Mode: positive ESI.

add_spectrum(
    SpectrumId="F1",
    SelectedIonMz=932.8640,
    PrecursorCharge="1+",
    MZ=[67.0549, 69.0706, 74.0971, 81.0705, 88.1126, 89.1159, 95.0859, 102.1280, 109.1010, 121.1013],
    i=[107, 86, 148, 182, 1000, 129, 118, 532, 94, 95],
    annotation=["C5H7+", "C5H9+", "", "C6H9+", "", "", "C7H11+", "", "C8H13+", "C9H13+"]
)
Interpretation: Ion formula probably C59H114NO6+. Retention 16.5 min. Collision energy 40.

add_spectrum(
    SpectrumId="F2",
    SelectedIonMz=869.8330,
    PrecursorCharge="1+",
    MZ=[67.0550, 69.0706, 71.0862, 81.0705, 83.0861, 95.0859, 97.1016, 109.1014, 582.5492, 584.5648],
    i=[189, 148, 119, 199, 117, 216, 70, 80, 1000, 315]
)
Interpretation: Small ions: 109.1014 C8H13+, 97.1016 C7H13+, 95.0859 C7H11+, 83.0861 C6H11+, 81.0705 C6H9+, 71.0862 C5H11+, 69.0706 C5H9+, 67.0550 C5H7+. Retention 16.5 min. Collision energy 40.

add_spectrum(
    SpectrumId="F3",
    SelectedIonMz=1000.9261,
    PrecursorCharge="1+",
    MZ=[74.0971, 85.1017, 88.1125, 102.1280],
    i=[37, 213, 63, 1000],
    annotation=["", "C6H13+", "", ""]
)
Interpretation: Ion formula probably C64H122NO6+. Class: Glycerolipids. Retention 16.5 min. Collision energy 40.

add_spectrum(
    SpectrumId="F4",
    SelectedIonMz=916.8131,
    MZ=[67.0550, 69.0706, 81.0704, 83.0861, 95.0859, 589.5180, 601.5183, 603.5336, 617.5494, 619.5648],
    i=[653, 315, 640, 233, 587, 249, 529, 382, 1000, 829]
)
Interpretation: Small ions: 95.0859 C7H11+, 83.0861 C6H11+, 81.0704 C6H9+, 69.0706 C5H9+, 67.0550 C5H7+. The spectrum may be mixed. Retention 16.5 min. Collision energy 40.

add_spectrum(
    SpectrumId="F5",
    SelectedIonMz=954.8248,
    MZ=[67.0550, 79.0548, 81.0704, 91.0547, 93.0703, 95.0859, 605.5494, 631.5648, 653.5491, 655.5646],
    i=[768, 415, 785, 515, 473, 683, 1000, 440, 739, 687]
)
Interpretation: Small ions: 95.0859 C7H11+, 93.0703 C7H9+, 91.0547 C7H7+, 81.0704 C6H9+, 79.0548 C6H7+, 67.0550 C5H7+. Possible markers: 91.0547 (benzyl or tropylium). The spectrum may be mixed. Retention 16.5 min. Collision energy 40.

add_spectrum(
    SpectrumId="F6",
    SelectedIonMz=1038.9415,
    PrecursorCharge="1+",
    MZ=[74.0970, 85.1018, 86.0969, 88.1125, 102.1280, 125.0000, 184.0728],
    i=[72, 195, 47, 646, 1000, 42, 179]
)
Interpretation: Small ions: 102.1280 C6H16N+, 88.1125 C5H14N+, 85.1018 C6H13+, 74.0970 C4H12N+. Retention 16.5 min. Collision energy 40.

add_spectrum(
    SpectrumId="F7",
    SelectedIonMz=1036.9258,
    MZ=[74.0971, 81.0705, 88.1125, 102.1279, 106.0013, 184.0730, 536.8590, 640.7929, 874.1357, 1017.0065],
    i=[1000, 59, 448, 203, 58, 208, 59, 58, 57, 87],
    annotation=["", "C6H9+", "", "", "", "", "", "", "", ""]
)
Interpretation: Ion formula probably C67H122NO6+. Retention 16.5 min. Collision energy 40.

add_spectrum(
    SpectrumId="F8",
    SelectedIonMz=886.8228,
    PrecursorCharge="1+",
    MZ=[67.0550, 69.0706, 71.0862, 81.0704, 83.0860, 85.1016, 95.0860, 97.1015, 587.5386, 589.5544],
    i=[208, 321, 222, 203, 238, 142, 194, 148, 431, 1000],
    annotation=["C5H7+", "C5H9+", "C5H11+", "C6H9+", "C6H11+", "C6H13+", "C7H11+", "C7H13+", "C39H71O3+", "C39H73O3+"]
)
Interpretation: Ion formula probably C57H108NO5+. Retention 16.5 min. Collision energy 40.

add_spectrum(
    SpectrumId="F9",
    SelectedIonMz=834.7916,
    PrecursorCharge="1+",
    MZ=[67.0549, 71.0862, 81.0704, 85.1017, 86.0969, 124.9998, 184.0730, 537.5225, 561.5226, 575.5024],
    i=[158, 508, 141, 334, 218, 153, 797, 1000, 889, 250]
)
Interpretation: Small ions: 86.0969 C5H12N+, 85.1017 C6H13+, 81.0704 C6H9+, 71.0862 C5H11+, 67.0549 C5H7+. Retention 16.5 min. Collision energy 40.

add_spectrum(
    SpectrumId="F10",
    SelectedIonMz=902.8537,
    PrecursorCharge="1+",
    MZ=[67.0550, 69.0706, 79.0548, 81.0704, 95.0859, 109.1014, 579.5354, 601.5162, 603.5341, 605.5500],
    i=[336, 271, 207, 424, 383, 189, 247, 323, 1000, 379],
    annotation=["C5H7+", "C5H9+", "C6H7+", "C6H9+", "C7H11+", "C8H13+", "C37H71O4+", "", "C39H71O4+", "C39H73O4+"]
)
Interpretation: Ion formula probably C58H112NO5+. Retention 16.5 min. Collision energy 40.

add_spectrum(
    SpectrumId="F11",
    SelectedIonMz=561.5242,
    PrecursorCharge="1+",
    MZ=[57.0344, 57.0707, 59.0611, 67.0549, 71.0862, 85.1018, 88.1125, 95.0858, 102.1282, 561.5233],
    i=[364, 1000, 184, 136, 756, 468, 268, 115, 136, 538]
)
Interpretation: Small ions: 102.1282 C6H16N+, 95.0858 C7H11+, 88.1125 C5H14N+, 85.1018 C6H13+, 71.0862 C5H11+, 67.0549 C5H7+, 59.0611 C2H7N2+, 57.0707 C4H9+, 57.0344 C3H5O+. Retention 16.5 min. Collision energy 40.

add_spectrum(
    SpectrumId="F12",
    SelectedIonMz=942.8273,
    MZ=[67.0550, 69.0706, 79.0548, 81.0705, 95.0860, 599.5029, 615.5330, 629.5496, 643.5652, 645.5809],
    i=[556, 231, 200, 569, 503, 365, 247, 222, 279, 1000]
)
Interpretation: Ion formula probably C60H110NO6+. The spectrum may be mixed. Retention 16.5 min. Collision energy 40.

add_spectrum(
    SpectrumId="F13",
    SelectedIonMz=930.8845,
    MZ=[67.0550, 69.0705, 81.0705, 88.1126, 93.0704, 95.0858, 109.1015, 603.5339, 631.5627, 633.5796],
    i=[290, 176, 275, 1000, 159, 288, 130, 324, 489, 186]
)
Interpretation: Small ions: 109.1015 C8H13+, 95.0858 C7H11+, 93.0704 C7H9+, 88.1126 C5H14N+, 81.0705 C6H9+, 69.0705 C5H9+, 67.0550 C5H7+. Retention 16.5 min. Collision energy 40.

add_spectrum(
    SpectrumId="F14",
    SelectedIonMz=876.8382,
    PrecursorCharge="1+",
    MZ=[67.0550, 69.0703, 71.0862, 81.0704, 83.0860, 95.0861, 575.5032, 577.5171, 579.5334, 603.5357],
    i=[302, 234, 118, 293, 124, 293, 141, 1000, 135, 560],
    annotation=["C5H7+", "C5H9+", "C5H11+", "C6H9+", "C6H11+", "C7H11+", "", "C37H69O4+", "C37H71O4+", ""]
)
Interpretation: Likely formula C56H106O5 ([M+NH4]+, ion C56H110NO5+). Class: Glycerolipids. Retention 16.5 min. Collision energy 40.

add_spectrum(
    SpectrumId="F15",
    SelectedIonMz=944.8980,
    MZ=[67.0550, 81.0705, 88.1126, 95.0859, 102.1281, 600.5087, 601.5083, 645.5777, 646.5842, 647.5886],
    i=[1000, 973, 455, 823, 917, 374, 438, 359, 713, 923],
    annotation=["C5H7+", "C6H9+", "C5H14N+", "C7H11+", "C6H16N+", "", "", "", "", "C41H77NO4+•"]
)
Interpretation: Ion formula probably C61H118NO5+. Another ion of the same compound would help confirm this. The spectrum may be mixed. Retention 16.6 min. Collision energy 40.

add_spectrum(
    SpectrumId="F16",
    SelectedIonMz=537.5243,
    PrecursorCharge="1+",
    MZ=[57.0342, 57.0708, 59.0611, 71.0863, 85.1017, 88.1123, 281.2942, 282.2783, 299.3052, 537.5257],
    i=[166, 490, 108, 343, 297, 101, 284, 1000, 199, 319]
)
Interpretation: Small ions: 88.1123 C5H14N+, 85.1017 C6H13+, 71.0863 C5H11+, 59.0611 C2H7N2+, 57.0708 C4H9+, 57.0342 C3H5O+. Retention 16.6 min. Collision energy 40.

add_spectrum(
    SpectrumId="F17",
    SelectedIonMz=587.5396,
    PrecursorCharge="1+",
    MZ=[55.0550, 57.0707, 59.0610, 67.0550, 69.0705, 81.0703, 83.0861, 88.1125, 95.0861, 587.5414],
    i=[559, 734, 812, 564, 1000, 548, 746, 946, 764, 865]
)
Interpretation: Ion formula probably C39H71O3+. Another ion of the same compound would help confirm this. Retention 16.6 min. Collision energy 40.

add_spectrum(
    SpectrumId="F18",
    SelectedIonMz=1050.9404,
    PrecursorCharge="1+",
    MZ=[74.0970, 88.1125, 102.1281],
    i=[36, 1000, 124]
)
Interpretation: Small ions: 102.1281 C6H16N+, 88.1125 C5H14N+. Retention 16.6 min. Collision energy 40.

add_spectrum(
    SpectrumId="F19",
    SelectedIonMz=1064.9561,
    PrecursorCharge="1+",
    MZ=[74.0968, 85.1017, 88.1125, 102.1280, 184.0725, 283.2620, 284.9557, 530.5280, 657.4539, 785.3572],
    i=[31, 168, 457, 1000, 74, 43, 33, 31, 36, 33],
    annotation=["", "C6H13+", "", "", "", "", "", "", "", ""]
)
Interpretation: Ion formula probably C69H126NO6+. A better scan would help confirm this. Retention 16.6 min. Collision energy 40.

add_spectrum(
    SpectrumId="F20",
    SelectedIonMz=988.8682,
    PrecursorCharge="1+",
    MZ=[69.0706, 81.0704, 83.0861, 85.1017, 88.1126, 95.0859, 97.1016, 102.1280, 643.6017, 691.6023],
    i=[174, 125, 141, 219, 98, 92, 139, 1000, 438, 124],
    annotation=["C5H9+", "C6H9+", "C6H11+", "C6H13+", "", "C7H11+", "C7H13+", "", "C43H79O3+", "C47H79O3+"]
)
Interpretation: Ion formula probably C65H114NO5+. Retention 16.6 min. Collision energy 40.

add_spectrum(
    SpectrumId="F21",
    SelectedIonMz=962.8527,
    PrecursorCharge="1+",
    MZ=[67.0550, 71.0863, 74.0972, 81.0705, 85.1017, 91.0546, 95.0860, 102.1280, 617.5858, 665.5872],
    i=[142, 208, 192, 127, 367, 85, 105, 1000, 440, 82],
    annotation=["C5H7+", "C5H11+", "", "C6H9+", "C6H13+", "C7H7+", "C7H11+", "", "C41H77O3+", "C45H77O3+"]
)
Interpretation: Ion formula probably C63H112NO5+. Retention 16.6 min. Collision energy 40.

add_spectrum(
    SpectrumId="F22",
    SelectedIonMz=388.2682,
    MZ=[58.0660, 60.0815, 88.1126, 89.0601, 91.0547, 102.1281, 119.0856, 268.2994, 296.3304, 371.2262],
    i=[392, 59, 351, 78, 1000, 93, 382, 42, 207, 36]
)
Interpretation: Formula candidates: C20H38NO6+, score 0.79. Under C20H38NO6+: main product ions: 119.0856 C9H11+, 102.1281 C6H16N+, 91.0547 C7H7+, 89.0601 C4H9O2+, 88.1126 C5H14N+, 60.0815 C3H10N+, 58.0660 C3H8N+. The spectrum may be mixed. Retention 16.6 min. Collision energy 40.

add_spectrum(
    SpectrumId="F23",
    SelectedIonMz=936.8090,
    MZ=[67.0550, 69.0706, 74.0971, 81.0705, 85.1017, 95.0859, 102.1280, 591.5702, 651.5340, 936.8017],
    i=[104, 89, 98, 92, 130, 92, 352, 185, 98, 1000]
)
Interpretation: Ion formula probably C59H108NaO6+. Class: Glycerolipids. What was isolated is the M+1 isotope of that ion. The spectrum may be mixed. Retention 16.6 min. Collision energy 40.

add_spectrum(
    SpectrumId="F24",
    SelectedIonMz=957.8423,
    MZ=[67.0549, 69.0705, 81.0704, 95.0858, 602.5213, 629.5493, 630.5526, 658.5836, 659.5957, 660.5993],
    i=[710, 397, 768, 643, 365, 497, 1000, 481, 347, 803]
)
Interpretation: Small ions: 95.0858 C7H11+, 81.0704 C6H9+, 69.0705 C5H9+, 67.0549 C5H7+. The spectrum may be mixed. Retention 16.6 min. Collision energy 40.

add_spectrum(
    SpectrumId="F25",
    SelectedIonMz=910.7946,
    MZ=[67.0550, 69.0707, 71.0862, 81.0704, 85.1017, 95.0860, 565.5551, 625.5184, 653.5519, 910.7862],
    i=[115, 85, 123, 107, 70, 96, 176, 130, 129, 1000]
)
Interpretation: Ion formula probably C57H106NaO6+. The spectrum may be mixed. Retention 16.6 min. Collision energy 40.

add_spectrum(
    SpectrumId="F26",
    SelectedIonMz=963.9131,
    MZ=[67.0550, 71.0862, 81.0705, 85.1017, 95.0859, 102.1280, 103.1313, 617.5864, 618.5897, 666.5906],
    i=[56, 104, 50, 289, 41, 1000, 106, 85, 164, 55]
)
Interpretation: Ion formula C61H120NO6+; adduct and structure open. Class: Glycerolipids. What was isolated is the M+1 isotope of that ion. The spectrum may be mixed. Retention 16.6 min. Collision energy 40.

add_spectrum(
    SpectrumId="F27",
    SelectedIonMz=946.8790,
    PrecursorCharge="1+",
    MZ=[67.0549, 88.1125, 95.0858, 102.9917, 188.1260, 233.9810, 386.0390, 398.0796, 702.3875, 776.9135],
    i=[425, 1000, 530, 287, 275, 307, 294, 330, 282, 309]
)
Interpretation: Ion formula probably C60H116NO6+. Retention 16.6 min. Collision energy 40.

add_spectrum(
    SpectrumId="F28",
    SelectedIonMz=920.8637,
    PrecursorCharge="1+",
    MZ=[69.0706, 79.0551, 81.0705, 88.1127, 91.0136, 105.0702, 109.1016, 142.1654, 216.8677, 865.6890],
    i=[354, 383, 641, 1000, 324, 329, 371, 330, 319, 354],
    annotation=["C5H9+", "C6H7+", "C6H9+", "", "", "C8H9+", "C8H13+", "", "", ""]
)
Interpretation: Ion formula probably C58H114NO6+. Retention 16.6 min. Collision energy 40.

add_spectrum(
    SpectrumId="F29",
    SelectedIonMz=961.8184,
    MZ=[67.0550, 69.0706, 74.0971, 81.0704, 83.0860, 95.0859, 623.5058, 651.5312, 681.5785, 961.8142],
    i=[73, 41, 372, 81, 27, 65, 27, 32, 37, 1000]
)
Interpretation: Small ions: 95.0859 C7H11+, 83.0860 C6H11+, 81.0704 C6H9+, 74.0971 C4H12N+, 69.0706 C5H9+, 67.0550 C5H7+. Retention 16.6 min. Collision energy 40.

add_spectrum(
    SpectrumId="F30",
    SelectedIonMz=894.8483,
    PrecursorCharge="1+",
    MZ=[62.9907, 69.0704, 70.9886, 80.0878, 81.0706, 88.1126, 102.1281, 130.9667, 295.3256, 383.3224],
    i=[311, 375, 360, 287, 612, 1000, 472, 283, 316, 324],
    annotation=["", "C5H9+", "", "", "C6H9+", "", "", "", "", ""]
)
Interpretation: Ion formula probably C56H112NO6+. Retention 16.6 min. Collision energy 40.

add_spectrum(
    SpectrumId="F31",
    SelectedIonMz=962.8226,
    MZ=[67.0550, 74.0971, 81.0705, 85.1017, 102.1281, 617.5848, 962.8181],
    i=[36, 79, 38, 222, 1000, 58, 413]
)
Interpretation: Small ions: 102.1281 C6H16N+, 85.1017 C6H13+, 74.0971 C4H12N+. The spectrum may be mixed. Retention 16.7 min. Collision energy 40.

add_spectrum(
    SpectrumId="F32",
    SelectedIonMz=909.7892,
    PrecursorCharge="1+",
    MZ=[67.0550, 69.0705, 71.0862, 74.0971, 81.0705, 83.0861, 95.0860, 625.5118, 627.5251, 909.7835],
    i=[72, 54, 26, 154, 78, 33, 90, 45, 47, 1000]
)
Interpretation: Small ions: 95.0860 C7H11+, 83.0861 C6H11+, 81.0705 C6H9+, 74.0971 C4H12N+, 71.0862 C5H11+, 69.0705 C5H9+, 67.0550 C5H7+. Retention 16.7 min. Collision energy 40.

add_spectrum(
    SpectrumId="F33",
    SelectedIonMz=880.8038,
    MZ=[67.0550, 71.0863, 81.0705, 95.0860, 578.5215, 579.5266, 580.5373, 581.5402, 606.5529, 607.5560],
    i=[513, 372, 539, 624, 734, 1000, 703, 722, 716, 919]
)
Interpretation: Small ions: 95.0860 C7H11+, 81.0705 C6H9+, 71.0863 C5H11+, 67.0550 C5H7+. The spectrum may be mixed. Retention 16.7 min. Collision energy 40.

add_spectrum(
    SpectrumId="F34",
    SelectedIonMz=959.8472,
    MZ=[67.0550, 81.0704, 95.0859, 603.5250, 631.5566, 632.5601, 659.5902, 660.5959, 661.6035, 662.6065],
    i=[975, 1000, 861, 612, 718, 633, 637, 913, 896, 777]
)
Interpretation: Small ions: 95.0859 C7H11+, 81.0704 C6H9+, 67.0550 C5H7+. The spectrum may be mixed. Retention 16.7 min. Collision energy 40.

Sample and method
Species: Mus musculus
Mass spectrometer: Thermo Q Exactive Plus Orbitrap
Material: heart
Genotype: Fgf21 floxed control (wild type)
Method: positive ion mode, reversed phase C18
Time: 2 weeks post-surgery
Treatment: transverse aortic constriction
Dataset: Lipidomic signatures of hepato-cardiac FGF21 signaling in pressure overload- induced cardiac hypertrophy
